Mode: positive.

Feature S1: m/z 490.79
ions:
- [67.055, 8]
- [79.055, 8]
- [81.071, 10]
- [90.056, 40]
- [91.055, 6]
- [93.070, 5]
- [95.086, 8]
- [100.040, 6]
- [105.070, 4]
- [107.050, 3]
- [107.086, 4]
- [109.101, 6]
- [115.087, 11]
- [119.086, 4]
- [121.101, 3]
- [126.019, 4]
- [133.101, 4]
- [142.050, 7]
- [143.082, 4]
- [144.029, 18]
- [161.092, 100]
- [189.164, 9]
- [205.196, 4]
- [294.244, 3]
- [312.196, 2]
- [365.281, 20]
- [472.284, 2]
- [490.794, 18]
Small ions: 161.092 C6H13N2O3+, 144.029 C5H6NO4+, 142.050 C6H8NO3+, 115.087 C5H11N2O+, 109.101 C8H13+, 100.040 C4H6NO2+, 95.086 C7H11+, 93.070 C7H9+, 91.055 C7H7+, 90.056 C3H8NO2+, 79.055 C6H7+. No formula scored well. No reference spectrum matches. It comes off at 233 s.

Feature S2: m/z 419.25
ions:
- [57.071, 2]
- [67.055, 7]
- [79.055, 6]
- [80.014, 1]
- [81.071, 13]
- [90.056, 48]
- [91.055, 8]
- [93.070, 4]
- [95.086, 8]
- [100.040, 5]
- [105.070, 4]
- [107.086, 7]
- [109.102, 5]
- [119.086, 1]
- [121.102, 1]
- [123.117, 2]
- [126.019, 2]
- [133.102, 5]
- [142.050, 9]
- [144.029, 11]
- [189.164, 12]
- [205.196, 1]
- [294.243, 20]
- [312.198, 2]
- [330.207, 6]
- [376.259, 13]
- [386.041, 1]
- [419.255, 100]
Small ions: 144.029 C5H6NO4+, 142.050 C6H8NO3+, 133.102 C10H13+, 109.102 C8H13+, 107.086 C8H11+, 105.070 C8H9+, 100.040 C4H6NO2+, 95.086 C7H11+, 93.070 C7H9+, 91.055 C7H7+, 90.056 C3H8NO2+, 81.071 C6H9+, 79.055 C6H7+. No formula scored well. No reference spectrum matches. It comes off at 226 s.

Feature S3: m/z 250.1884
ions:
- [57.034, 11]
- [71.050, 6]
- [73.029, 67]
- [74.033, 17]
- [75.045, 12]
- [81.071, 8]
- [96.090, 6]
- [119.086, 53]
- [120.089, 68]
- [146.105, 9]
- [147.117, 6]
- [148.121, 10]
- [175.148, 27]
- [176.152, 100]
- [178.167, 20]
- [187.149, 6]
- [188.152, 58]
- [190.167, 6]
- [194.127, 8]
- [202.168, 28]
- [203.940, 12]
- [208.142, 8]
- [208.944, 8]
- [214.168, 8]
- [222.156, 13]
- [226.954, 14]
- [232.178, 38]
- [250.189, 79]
Tentative composition C16H25O2+. What was isolated is the M+1 isotope of that ion. It comes off at 214 s.

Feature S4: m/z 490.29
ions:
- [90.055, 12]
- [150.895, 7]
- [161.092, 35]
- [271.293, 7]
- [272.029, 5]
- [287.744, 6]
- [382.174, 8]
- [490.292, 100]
Small ions: 161.092 C6H13N2O3+, 90.055 C3H8NO2+. No formula scored well. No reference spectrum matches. It comes off at 316 s.

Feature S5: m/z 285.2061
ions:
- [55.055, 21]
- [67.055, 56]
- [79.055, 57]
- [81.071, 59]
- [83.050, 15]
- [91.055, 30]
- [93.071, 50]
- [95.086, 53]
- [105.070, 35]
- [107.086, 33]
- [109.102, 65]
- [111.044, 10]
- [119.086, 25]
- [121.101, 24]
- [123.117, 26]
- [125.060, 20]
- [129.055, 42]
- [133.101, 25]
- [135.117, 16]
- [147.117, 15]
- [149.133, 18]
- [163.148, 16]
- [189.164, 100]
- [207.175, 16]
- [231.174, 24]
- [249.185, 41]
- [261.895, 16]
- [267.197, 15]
Small ions: 163.148 C12H19+, 149.133 C11H17+, 135.117 C10H15+, 129.055 C6H9O3+, 125.060 C7H9O2+, 123.117 C9H15+, 121.101 C9H13+, 111.044 C6H7O2+, 109.102 C8H13+, 107.086 C8H11+, 95.086 C7H11+. No formula scored well. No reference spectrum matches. It comes off at 209 s.

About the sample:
Organism or sample type: Penicillium viridicatum
Instrument: Q Exactive Plus
Preparation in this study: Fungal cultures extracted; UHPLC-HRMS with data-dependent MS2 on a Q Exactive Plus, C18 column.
Method: UHPLC-HRMS ddMS2 C18 Q Exactive Plus
Project: environmental fungi dataset 01
